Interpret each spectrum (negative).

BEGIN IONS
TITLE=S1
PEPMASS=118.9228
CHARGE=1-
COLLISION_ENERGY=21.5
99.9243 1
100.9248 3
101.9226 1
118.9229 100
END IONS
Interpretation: Likely inorganic or metal-containing ion. Estimated probability 0.80. Retention 3.8 min.

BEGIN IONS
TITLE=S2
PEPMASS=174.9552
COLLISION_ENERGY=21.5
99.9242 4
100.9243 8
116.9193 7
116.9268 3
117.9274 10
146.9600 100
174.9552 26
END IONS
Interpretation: Likely inorganic or metal-containing ion. Estimated probability 0.80. Retention 3.8 min.

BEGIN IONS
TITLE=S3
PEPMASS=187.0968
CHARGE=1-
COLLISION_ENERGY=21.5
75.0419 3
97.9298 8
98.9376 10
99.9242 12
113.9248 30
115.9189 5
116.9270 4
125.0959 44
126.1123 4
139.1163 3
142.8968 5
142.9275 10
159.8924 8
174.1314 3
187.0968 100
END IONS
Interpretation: Likely inorganic or metal-containing ion. This scan alone may not settle the call. Estimated probability 0.78. Retention 3.8 min.

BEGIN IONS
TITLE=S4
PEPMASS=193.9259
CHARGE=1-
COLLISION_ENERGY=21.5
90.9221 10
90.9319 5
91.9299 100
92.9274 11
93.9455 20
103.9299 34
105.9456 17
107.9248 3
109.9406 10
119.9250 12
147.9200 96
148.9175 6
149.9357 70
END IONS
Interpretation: Likely inorganic or metal-containing ion. Estimated probability 0.80. Retention 3.8 min.

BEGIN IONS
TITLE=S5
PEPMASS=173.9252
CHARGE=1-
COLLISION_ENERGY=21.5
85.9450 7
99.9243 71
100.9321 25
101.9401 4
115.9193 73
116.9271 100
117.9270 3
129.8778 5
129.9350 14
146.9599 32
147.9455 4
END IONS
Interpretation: Likely inorganic or metal-containing ion. Estimated probability 0.80. Retention 3.8 min.

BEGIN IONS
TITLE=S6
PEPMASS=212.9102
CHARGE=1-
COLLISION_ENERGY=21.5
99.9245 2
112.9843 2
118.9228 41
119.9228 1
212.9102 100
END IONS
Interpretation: Likely inorganic or metal-containing ion. Estimated probability 0.80. Retention 3.8 min.

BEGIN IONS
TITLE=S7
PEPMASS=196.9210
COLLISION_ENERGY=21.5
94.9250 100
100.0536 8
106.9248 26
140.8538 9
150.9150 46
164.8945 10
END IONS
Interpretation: Likely inorganic or metal-containing ion. This scan alone may not settle the call. Estimated probability 0.78. Retention 3.8 min.

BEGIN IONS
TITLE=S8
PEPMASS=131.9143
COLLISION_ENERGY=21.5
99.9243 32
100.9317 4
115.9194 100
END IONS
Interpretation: Likely inorganic or metal-containing ion. This scan alone may not settle the call. Estimated probability 0.78. Retention 3.8 min.

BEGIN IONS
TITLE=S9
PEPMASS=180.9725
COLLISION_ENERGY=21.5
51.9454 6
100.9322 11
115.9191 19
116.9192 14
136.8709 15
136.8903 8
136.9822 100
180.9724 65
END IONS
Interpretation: Likely inorganic or metal-containing ion. Estimated probability 0.80. Retention 3.8 min.

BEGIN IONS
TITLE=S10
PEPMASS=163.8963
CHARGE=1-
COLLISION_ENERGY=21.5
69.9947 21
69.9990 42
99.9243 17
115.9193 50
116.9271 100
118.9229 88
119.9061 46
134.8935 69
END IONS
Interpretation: Likely inorganic or metal-containing ion. Estimated probability 0.80. Retention 3.8 min.

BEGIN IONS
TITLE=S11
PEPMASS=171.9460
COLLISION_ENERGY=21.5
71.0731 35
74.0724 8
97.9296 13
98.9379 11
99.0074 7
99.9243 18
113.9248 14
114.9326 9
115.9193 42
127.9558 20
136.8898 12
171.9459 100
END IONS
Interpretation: Likely inorganic or metal-containing ion. Estimated probability 0.80. Retention 3.8 min.

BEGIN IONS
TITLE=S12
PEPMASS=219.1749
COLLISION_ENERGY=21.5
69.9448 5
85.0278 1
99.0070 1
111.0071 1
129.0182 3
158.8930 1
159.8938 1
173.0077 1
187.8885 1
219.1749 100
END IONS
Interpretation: Ion formula probably C15H23O-. This scan alone may not settle the call. Retention 3.9 min.

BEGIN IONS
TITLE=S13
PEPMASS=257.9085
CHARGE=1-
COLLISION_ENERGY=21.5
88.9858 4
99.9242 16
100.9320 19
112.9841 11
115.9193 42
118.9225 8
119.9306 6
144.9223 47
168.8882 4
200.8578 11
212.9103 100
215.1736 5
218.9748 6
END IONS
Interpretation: Likely inorganic or metal-containing ion. Estimated probability 0.80. Retention 3.9 min.

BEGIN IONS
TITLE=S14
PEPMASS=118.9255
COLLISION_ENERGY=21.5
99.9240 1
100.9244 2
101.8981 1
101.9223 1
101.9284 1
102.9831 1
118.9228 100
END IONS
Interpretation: Likely inorganic or metal-containing ion. Estimated probability 0.80. Retention 3.9 min.

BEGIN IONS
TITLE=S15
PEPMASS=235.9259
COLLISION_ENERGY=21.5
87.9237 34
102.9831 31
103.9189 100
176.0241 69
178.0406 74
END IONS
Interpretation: Likely inorganic or metal-containing ion. This scan alone may not settle the call. Estimated probability 0.78. Retention 3.9 min.

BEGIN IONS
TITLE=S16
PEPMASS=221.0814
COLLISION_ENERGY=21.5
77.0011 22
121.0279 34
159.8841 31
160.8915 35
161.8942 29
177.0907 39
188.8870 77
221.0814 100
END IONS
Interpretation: Ion formula probably C12H13O4-. Retention 3.9 min.

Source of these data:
Organism or sample type: Solanum lycopersicum
Instrument: Thermo Q Exactive Plus Orbitrap
Study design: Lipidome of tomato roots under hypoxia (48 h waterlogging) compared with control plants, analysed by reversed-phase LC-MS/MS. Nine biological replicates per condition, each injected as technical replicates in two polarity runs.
Material: roots
Method: C30 reversed phase, negative mode
Strain: Moneymaker
Extract: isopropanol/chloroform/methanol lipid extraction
Treatment: hypoxia (48 h waterlogging)
Dataset: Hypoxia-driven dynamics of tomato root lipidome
